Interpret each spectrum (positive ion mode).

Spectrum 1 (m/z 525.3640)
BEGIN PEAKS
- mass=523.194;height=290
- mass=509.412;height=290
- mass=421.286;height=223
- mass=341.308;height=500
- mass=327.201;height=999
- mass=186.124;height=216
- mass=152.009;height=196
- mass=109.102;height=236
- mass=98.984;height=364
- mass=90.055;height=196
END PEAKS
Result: Low-mass fragments fit 109.102 C8H13+, 90.055 C3H8NO2+. Elutes at 400 s.

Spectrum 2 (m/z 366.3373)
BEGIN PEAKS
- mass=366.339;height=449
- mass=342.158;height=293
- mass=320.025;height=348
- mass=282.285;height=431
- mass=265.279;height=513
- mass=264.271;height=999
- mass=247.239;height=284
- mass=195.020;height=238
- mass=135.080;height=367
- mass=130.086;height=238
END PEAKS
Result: Best ion formula, uncertain: C23H44NO2+. Elutes at 416 s.

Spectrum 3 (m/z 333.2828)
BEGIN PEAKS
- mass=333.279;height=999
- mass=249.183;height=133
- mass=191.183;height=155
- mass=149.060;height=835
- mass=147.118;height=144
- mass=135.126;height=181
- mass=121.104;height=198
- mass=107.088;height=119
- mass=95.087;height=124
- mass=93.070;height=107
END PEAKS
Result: Low-mass fragments fit 95.087 C7H11+, 93.070 C7H9+. Elutes at 452 s.

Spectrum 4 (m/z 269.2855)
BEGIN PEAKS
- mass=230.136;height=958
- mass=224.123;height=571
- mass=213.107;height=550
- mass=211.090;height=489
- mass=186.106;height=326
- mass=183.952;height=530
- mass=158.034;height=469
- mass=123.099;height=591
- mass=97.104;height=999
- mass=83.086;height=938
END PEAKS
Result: Best ion formula, uncertain: C18H37O+. This scan alone may not settle the call. Some main peaks are unassigned, so the spectrum may be mixed. Elutes at 476 s.

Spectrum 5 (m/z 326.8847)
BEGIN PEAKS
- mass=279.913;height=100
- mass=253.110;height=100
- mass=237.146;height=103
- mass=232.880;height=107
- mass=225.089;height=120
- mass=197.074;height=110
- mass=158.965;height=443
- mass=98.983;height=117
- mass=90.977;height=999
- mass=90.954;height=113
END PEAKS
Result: Reads as inorganic or metal-containing ion. This scan alone may not settle the call. Confidence 0.59. Elutes at 536 s.

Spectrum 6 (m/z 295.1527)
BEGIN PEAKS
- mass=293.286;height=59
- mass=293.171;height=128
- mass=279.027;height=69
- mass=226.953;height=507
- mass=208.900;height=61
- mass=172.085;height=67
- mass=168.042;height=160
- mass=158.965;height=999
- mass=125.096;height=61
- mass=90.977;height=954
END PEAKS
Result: Reads as inorganic or metal-containing ion. Confidence 0.80. Elutes at 603 s.

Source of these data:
Source: Homo sapiens
Mass spectrometer: impact
Study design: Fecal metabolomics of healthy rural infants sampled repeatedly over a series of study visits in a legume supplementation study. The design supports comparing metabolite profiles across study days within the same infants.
Extract: ethanol-water (9:1)
Clinical group: healthy
Method: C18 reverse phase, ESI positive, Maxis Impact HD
Time: day 18
Material: feces
Project: Malawi Legume Study
Repository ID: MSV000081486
